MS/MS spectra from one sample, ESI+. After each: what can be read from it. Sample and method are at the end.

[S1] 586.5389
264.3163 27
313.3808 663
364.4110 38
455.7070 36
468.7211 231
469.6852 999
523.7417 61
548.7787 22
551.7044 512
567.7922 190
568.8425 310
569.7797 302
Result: Tentative composition C35H72NO5+. A better scan would help confirm this. Much of the strong signal is not assigned to this ion. RT = 3695 s

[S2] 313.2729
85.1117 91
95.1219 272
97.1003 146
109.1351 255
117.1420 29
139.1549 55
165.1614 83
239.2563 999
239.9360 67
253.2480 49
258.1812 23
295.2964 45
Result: The ion is C19H37O3+. A better scan would help confirm this. RT = 3698 s

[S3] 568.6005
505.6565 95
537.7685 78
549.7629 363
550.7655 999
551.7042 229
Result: Likely inorganic or metal-containing ion. A better scan would help confirm this. RT = 3696 s

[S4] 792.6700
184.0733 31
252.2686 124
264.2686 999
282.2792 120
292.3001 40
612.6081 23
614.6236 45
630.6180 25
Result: Likely the lipid HexCer 42:2;O2 (C48H91NO8, [M+H-H2O]+). RT = 3711 s.
Annotated peaks: 614.6236 = C42H80NO+; 292.3001 = C20H38N+; 282.2792 = C18H36NO+; 264.2686 = C18H34N+; 252.2686 = C17H34N+

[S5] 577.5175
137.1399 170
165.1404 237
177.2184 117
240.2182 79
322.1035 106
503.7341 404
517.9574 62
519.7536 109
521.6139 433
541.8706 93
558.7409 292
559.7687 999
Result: Likely inorganic or metal-containing ion. RT = 3708 s

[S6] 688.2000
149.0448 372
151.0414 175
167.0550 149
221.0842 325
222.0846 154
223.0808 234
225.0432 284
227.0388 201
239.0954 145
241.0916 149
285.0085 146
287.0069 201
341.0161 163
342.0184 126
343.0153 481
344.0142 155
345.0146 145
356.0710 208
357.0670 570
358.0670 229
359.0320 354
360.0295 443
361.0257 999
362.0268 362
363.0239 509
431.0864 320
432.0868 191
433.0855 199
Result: Unassigned. RT = 3712 s

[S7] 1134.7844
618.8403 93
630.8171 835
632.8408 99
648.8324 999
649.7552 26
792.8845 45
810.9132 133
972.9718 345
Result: The ion is C60H112NO18+. A better scan would help confirm this. RT = 3705 s

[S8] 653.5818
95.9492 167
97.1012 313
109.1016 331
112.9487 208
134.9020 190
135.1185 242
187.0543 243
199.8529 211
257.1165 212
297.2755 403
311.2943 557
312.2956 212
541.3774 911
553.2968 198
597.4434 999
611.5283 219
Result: Low-mass fragments fit 109.1016 C8H13+, 97.1012 C7H13+. RT = 3711 s

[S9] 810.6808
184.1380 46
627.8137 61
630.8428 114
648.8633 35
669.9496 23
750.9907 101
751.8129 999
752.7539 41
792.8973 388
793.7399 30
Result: Tentative composition C48H92NO8+. Another ion of the same compound would help confirm this. Much of the strong signal is not assigned to this ion. RT = 3710 s

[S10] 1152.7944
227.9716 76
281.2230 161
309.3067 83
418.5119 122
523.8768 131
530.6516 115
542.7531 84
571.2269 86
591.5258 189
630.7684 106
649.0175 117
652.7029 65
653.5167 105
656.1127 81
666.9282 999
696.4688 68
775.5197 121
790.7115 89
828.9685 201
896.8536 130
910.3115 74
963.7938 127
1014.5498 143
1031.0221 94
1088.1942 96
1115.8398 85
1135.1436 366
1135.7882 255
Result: Tentative composition C60H114NO19+. Another ion of the same compound would help confirm this. Much of the strong signal is not assigned to this ion. RT = 3691 s

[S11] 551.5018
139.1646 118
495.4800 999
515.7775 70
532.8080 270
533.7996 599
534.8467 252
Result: Likely inorganic or metal-containing ion. RT = 3696 s

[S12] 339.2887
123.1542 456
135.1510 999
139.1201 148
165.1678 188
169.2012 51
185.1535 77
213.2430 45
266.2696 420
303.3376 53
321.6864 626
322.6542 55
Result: The ion is C21H39O3+. A better scan would help confirm this. Much of the strong signal is not assigned to this ion. RT = 3711 s

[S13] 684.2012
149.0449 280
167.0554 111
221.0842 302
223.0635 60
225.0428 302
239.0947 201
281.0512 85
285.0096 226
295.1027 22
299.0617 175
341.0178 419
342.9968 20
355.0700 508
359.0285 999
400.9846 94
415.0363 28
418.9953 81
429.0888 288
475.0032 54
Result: Likely siloxane background ion. RT = 3701 s

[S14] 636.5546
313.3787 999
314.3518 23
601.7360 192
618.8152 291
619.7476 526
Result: Tentative composition C39H74NO5+. A better scan would help confirm this. Much of the strong signal is not assigned to this ion. RT = 3695 s

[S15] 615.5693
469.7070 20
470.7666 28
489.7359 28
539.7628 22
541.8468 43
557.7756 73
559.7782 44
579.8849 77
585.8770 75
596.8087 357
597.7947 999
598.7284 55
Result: Likely inorganic or metal-containing ion. RT = 3699 s

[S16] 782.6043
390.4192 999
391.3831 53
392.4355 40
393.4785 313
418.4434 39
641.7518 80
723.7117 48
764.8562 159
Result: Tentative composition C45H85NO7P+. A better scan would help confirm this. RT = 3699 s

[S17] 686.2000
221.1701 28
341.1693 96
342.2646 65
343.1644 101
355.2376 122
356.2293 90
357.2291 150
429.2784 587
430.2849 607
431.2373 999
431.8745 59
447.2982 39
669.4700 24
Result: Likely siloxane background ion. A better scan would help confirm this. RT = 3704 s

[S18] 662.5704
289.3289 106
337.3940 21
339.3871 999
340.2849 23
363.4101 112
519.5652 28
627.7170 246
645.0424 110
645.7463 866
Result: Tentative composition C41H76NO5+. Much of the strong signal is not assigned to this ion. RT = 3711 s

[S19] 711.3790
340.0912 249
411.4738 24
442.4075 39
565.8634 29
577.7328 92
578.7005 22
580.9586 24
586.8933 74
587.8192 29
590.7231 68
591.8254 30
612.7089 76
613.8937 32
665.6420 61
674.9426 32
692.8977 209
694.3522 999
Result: Precursor loses NH3 to 694.3522. Ranked ion formulas (unconfirmed): C34H55N4O12+ (29% of fragment height). RT = 3692 s

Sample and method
Source: Homo sapiens
Mass spectrometer: LTQ Orbitrap Velos
Study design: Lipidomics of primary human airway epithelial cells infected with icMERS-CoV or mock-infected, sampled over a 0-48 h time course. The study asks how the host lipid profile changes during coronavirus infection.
Run details: method: lipidomics LC-MS/MS positive mode, HSS T3 column, LTQ Orbitrap Velos; material: primary human airway epithelial cells; treatment: mock infection; time: 0 h
Study: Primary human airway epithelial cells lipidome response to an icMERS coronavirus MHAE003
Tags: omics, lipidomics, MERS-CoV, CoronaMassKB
